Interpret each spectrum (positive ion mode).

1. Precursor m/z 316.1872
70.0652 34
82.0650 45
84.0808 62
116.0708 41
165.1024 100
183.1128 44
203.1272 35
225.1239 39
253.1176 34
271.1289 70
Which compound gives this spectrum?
Losses from the precursor: C2H7N to 271.1289, C3H9NO2 to 225.1239. Fragments with one fitting formula: 165.1024 C9H13N2O+, 116.0708 C5H10NO2+, 84.0808 C5H10N+, 82.0650 C5H8N+, 70.0652 C4H8N+. Ranked ion formulas (unconfirmed): C14H26N3O5+ (93% of fragment height). Observed at 2.0 min.

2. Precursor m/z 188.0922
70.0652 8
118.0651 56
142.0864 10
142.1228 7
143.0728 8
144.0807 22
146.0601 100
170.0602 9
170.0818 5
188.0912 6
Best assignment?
Best ion formula, uncertain: C8H14NO4+. Some main peaks are unassigned, so the spectrum may be mixed. Observed at 2.2 min.

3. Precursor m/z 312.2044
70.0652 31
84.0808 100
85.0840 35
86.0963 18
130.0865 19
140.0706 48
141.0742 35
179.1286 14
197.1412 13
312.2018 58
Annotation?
Fragments with one fitting formula: 86.0963 C5H12N+, 84.0808 C5H10N+, 70.0652 C4H8N+. Observed at 3.0 min.

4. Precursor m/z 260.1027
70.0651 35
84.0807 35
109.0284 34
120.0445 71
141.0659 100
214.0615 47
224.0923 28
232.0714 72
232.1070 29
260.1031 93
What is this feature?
Best ion formula, uncertain: C13H14N3O3+. This ion alone may not settle the call. Observed at 3.1 min.
Assigned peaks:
  260.1031 C13H14N3O3+ precursor
  232.1070 C12H14N3O2+
  232.0714 C11H10N3O3+
  214.0615 C11H8N3O2+
  141.0659 C6H9N2O2+
  120.0445 C7H6NO+
  109.0284 C6H5O2+
  84.0807 C5H10N+
  70.0651 C4H8N+

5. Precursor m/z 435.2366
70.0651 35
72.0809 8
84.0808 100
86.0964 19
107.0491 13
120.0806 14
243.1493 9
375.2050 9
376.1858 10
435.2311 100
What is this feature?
Fragments with one fitting formula: 120.0806 C8H10N+, 107.0491 C7H7O+, 86.0964 C5H12N+, 84.0808 C5H10N+, 72.0809 C4H10N+, 70.0651 C4H8N+. Observed at 3.6 min.

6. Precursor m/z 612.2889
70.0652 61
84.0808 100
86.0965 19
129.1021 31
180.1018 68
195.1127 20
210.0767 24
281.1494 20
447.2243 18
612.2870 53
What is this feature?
Fragments with one fitting formula: 86.0965 C5H12N+, 84.0808 C5H10N+, 70.0652 C4H8N+. Observed at 3.7 min.

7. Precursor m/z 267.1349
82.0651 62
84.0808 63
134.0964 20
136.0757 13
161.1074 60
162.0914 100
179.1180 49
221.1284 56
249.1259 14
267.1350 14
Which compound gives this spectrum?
C13H19N2O4+; most likely C13H18N2O4 as [M+H]+. No structure assigned. Observed at 3.9 min.
Structure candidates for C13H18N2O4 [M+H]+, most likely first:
  CC(=O)NC(CCCCn1cccc1C=O)C(=O)O (in silico), p=0.19
  not listed, p=0.81
Assigned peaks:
  267.1350 C13H19N2O4+ precursor
  221.1284 C12H17N2O2+
  179.1180 C10H15N2O+
  162.0914 C10H12NO+
  161.1074 C10H13N2+
  136.0757 C8H10NO+
  134.0964 C9H12N+
  84.0808 C5H10N+
  82.0651 C5H8N+

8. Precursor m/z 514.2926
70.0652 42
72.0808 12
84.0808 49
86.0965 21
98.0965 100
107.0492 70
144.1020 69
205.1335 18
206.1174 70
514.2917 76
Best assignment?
Fragments with one fitting formula: 144.1020 C7H14NO2+, 107.0492 C7H7O+, 98.0965 C6H12N+, 86.0965 C5H12N+, 84.0808 C5H10N+, 72.0808 C4H10N+, 70.0652 C4H8N+. Ranked ion formulas (unconfirmed): C28H40N3O6+ (100% of fragment height). Observed at 3.9 min.

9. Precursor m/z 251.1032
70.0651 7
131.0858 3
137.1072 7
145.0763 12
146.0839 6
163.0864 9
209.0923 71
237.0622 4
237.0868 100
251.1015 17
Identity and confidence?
C12H15N2O4+; most likely C12H14N2O4 as [M+H]+. No structure assigned. Observed at 3.9 min.
Assigned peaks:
  251.1015 C12H15N2O4+ precursor
  237.0868 C11H13N2O4+
  209.0923 C10H13N2O3+
  163.0864 C9H11N2O+
  145.0763 C9H9N2+
  137.1072 C8H13N2+
  70.0651 C4H8N+

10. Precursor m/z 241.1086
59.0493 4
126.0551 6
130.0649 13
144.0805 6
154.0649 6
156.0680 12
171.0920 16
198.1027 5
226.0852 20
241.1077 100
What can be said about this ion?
Tentatively CN1C(=N)N=C(Cc2c[nH]c3ccccc23)C1=O or a related isomer (C13H12N4O, [M+H]+). Observed at 4.0 min.
Structure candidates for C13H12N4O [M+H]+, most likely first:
  CN1C(=N)N=C(Cc2c[nH]c3ccccc23)C1=O, p=0.39
  CN1C(=N)NC(=O)C1=Cc1c[nH]c2ccccc12, p=0.33
  CNc1nc(O)c(C=C2C=Nc3ccccc32)[nH]1, p=0.04
  not listed, p=0.24
Assigned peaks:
  241.1077 C13H13N4O+ precursor
  226.0852 C12H10N4O+•
  198.1027 C12H12N3+
  171.0920 C11H11N2+
  156.0680 C10H8N2+•
  154.0649 C11H8N+
  144.0805 C10H10N+
  130.0649 C9H8N+
  59.0493 C3H7O+

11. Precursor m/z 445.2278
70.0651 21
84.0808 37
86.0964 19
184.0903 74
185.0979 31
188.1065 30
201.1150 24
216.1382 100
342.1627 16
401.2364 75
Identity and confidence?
Losses from the precursor: CO2 to 401.2364. Fragments with one fitting formula: 86.0964 C5H12N+, 84.0808 C5H10N+, 70.0651 C4H8N+. Ranked ion formulas (unconfirmed): C23H33N4O3S+ (100% of fragment height). Observed at 4.1 min.

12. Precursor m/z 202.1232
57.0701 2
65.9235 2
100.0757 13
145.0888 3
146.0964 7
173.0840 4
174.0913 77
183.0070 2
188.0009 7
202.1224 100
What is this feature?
[M+H]+ of C13H15NO; best candidate, uncertain: 6-ethoxy-2,4-dimethylquinoline, CCOc1ccc2nc(C)cc(C)c2c1. Observed at 4.2 min.
Structure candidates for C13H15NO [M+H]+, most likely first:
  6-ethoxy-2,4-dimethylquinoline, CCOc1ccc2nc(C)cc(C)c2c1, p=0.64
  not listed, p=0.36
Assigned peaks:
  202.1224 C13H16NO+ precursor
  174.0913 C11H12NO+
  146.0964 C10H12N+
  100.0757 C5H10NO+

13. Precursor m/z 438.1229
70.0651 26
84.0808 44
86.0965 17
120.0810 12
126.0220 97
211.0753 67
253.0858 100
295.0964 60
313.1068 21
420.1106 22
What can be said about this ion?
Losses from the precursor: H2O to 420.1106. Fragments with one fitting formula: 120.0810 C8H10N+, 86.0965 C5H12N+, 84.0808 C5H10N+, 70.0651 C4H8N+. Ranked ion formulas (unconfirmed): C20H24NO8S+ (97% of fragment height). Observed at 4.2 min.

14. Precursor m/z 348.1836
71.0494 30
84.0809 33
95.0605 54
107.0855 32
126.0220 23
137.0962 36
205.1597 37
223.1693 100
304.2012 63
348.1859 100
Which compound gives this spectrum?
C16H30NO5S+; most likely C16H29NO5S as [M+H]+. No structure assigned. A better scan would help confirm this. Observed at 4.2 min.
Assigned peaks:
  348.1859 C16H30NO5S+ precursor
  223.1693 C14H23O2+
  205.1597 C14H21O+
  137.0962 C9H13O+
  126.0220 C2H8NO3S+
  107.0855 C8H11+
  84.0809 C5H10N+
  71.0494 C4H7O+

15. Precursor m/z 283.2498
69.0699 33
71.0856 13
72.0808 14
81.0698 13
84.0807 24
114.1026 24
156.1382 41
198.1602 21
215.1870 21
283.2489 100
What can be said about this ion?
C15H31N4O+; most likely C15H30N4O as [M+H]+. No structure assigned. A better scan would help confirm this. Observed at 4.5 min.
Structure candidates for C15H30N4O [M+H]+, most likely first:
  CC(C)=CCNC(=N)NCCCCNC(=O)CC(C)C (in silico), p=0.10
  not listed, p=0.90
Assigned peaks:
  283.2489 C15H31N4O+ precursor
  215.1870 C10H23N4O+
  198.1602 C10H20N3O+
  156.1382 C9H18NO+
  114.1026 C5H12N3+
  84.0807 C5H10N+
  81.0698 C6H9+
  72.0808 C4H10N+
  71.0856 C5H11+
  69.0699 C5H9+

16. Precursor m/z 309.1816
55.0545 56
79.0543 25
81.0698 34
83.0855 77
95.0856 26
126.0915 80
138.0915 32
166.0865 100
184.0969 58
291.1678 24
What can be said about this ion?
Best ion formula, uncertain: C16H25N2O4+. Observed at 4.5 min.
Assigned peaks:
  184.0969 C9H14NO3+
  166.0865 C9H12NO2+
  138.0915 C8H12NO+
  126.0915 C7H12NO+
  95.0856 C7H11+
  83.0855 C6H11+
  81.0698 C6H9+
  79.0543 C6H7+
  55.0545 C4H7+

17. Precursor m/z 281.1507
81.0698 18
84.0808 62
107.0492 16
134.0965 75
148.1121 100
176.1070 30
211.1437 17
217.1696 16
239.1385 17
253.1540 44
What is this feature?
Best ion formula, uncertain: C14H21N2O4+. A better scan would help confirm this. Observed at 4.5 min.
Structure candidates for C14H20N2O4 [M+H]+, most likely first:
  CC(=O)NC(CCCCn1c(C)ccc1C=O)C(=O)O (in silico), p=0.10
  CC(=O)NC1C=CC(CCC(NC(C)=O)C(=O)O)C=C1, p=0.07
  CC(=O)NC(CCCCn1cccc1C(C)=O)C(=O)O (in silico), p=0.03
  not listed, p=0.80
Assigned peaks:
  253.1540 C13H21N2O3+
  239.1385 C12H19N2O3+
  211.1437 C11H19N2O2+
  176.1070 C11H14NO+
  148.1121 C10H14N+
  134.0965 C9H12N+
  107.0492 C7H7O+
  84.0808 C5H10N+
  81.0698 C6H9+

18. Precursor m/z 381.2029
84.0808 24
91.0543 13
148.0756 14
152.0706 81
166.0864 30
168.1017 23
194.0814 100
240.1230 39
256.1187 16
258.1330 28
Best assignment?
Likely metal adduct ion. Observed at 4.6 min.

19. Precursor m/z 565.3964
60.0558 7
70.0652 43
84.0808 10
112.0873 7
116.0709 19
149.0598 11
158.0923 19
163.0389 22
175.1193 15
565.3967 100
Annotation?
Best ion formula, uncertain: C30H53N4O6+. Observed at 4.6 min.
Assigned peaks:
  565.3967 C30H53N4O6+ precursor
  175.1193 C6H15N4O2+
  163.0389 C9H7O3+
  158.0923 C6H12N3O2+
  149.0598 C9H9O2+
  116.0709 C5H10NO2+
  112.0873 C5H10N3+
  84.0808 C5H10N+
  70.0652 C4H8N+

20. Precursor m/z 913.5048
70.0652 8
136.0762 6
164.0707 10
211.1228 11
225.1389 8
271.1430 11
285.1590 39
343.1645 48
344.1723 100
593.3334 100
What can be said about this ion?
Fragments with one fitting formula: 136.0762 C8H10NO+, 70.0652 C4H8N+. Observed at 4.8 min.

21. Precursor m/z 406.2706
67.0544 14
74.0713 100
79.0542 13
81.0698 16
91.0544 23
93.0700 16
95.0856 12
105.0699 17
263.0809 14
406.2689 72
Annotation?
Fragments with one fitting formula: 105.0699 C8H9+, 95.0856 C7H11+, 93.0700 C7H9+, 91.0544 C7H7+, 81.0698 C6H9+, 79.0542 C6H7+, 74.0713 C2H8N3+, 67.0544 C5H7+. Ranked ion formulas (unconfirmed): C22H36N3O4+ (87% of fragment height). Observed at 5.1 min.

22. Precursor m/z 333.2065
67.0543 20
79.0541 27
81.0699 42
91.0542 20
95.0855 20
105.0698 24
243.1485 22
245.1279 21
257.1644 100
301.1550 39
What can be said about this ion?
Fragments with one fitting formula: 105.0698 C8H9+, 95.0855 C7H11+, 91.0542 C7H7+, 81.0699 C6H9+, 79.0541 C6H7+, 67.0543 C5H7+. Observed at 5.2 min.

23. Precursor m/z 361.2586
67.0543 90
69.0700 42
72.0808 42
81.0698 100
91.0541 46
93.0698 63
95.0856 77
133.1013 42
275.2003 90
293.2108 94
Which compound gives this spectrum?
Fragments with one fitting formula: 133.1013 C10H13+, 95.0856 C7H11+, 93.0698 C7H9+, 91.0541 C7H7+, 81.0698 C6H9+, 72.0808 C4H10N+, 69.0700 C5H9+, 67.0543 C5H7+. Observed at 5.9 min.

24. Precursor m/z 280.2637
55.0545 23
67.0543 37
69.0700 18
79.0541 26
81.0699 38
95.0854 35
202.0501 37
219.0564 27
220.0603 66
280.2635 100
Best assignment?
Best ion formula, uncertain: C18H34NO+. Observed at 6.4 min.
Assigned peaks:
  280.2635 C18H34NO+ precursor
  95.0854 C7H11+
  81.0699 C6H9+
  79.0541 C6H7+
  69.0700 C5H9+
  67.0543 C5H7+
  55.0545 C4H7+

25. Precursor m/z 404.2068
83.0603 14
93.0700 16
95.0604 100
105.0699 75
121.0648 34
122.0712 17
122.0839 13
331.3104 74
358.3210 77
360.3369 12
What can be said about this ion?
Composition C22H30NO6+; not identified further. A better scan would help confirm this. Observed at 6.5 min.

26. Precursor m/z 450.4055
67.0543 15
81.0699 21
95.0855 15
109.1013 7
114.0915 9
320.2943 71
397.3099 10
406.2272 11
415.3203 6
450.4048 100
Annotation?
Best ion formula, uncertain: C27H52N3O2+. Observed at 6.5 min.
Assigned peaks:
  450.4048 C27H52N3O2+ precursor
  320.2943 C21H38NO+
  114.0915 C6H12NO+
  109.1013 C8H13+
  95.0855 C7H11+
  81.0699 C6H9+
  67.0543 C5H7+

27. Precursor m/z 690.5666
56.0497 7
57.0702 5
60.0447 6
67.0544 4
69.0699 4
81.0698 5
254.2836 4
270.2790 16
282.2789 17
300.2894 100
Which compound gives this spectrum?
Ranked ion formulas (unconfirmed): C42H76NO6+ (100% of fragment height). Under C42H76NO6+: peaks explained: 300.2894 C18H38NO2+, 282.2789 C18H36NO+, 270.2790 C17H36NO+, 81.0698 C6H9+, 57.0702 C4H9+. Observed at 6.7 min.

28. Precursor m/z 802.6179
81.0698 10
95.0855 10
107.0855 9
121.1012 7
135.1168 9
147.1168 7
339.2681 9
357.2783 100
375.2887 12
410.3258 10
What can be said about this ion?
Best ion formula, uncertain: C48H84NO8+. This ion alone may not settle the call. Observed at 6.7 min.
Assigned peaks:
  410.3258 C24H44NO4+
  375.2887 C24H39O3+
  357.2783 C24H37O2+
  339.2681 C24H35O+
  147.1168 C11H15+
  135.1168 C10H15+
  121.1012 C9H13+
  107.0855 C8H11+
  95.0855 C7H11+
  81.0698 C6H9+

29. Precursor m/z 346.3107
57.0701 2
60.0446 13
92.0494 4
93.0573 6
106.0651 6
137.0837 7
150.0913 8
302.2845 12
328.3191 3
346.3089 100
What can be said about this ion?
Best ion formula, uncertain: C23H40NO+. Observed at 6.8 min.
Assigned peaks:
  346.3089 C23H40NO+ precursor
  302.2845 C21H36N+
  150.0913 C9H12NO+
  137.0837 C8H11NO+•
  106.0651 C7H8N+
  93.0573 C6H7N+•
  92.0494 C6H6N+
  60.0446 C2H6NO+
  57.0701 C4H9+

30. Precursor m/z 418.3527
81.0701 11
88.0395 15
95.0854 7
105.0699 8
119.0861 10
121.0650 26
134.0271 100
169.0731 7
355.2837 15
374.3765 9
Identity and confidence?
Fragments with one fitting formula: 121.0650 C8H9O+, 119.0861 C9H11+, 105.0699 C8H9+, 95.0854 C7H11+, 88.0395 C3H6NO2+, 81.0701 C6H9+. Observed at 7.5 min.

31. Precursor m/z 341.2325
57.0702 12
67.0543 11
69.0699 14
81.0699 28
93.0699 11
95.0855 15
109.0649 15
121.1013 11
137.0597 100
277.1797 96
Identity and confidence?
C19H33O5+; most likely C19H32O5 as [M+H]+. No structure assigned. Observed at 7.5 min.
Assigned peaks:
  277.1797 C17H25O3+
  137.0597 C8H9O2+
  121.1013 C9H13+
  109.0649 C7H9O+
  95.0855 C7H11+
  93.0699 C7H9+
  81.0699 C6H9+
  69.0699 C5H9+
  67.0543 C5H7+
  57.0702 C4H9+

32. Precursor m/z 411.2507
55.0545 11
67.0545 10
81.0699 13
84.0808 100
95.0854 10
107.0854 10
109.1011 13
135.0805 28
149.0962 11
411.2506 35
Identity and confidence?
Fragments with one fitting formula: 149.0962 C10H13O+, 135.0805 C9H11O+, 109.1011 C8H13+, 107.0854 C8H11+, 95.0854 C7H11+, 84.0808 C5H10N+, 81.0699 C6H9+, 67.0545 C5H7+, 55.0545 C4H7+. Ranked ion formulas (unconfirmed): C21H35N2O6+ (93% of fragment height). Observed at 7.5 min.

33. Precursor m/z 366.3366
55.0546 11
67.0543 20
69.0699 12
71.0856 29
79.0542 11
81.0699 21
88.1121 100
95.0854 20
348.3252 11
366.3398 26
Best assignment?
C23H44NO2+; most likely C23H43NO2 as [M+H]+. No structure assigned. Observed at 7.6 min.
Structure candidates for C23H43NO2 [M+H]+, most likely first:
  N-pentyl-11-[(2S,3R)-3-pentyloxiran-2-yl]undec-9-enamide, CCCCCNC(=O)CCCCCCCC=CCC1OC1CCCCC, p=0.23
  not listed, p=0.77
Assigned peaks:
  366.3398 C23H44NO2+ precursor
  348.3252 C23H42NO+
  95.0854 C7H11+
  88.1121 C5H14N+
  81.0699 C6H9+
  79.0542 C6H7+
  71.0856 C5H11+
  69.0699 C5H9+
  67.0543 C5H7+
  55.0546 C4H7+

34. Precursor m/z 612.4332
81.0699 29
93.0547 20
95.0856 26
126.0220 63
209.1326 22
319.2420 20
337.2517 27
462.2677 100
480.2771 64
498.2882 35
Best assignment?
Fragments with one fitting formula: 95.0856 C7H11+, 93.0547 C3H9O3+, 81.0699 C6H9+. Observed at 7.6 min.

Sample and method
Organism or sample type: Mus musculus
Instrument: Q Exactive
Material: feces
Method: Q Exactive
Strain: C57BL/6J
Data set: Hyperglycemic Gut Antibiotic Resilience
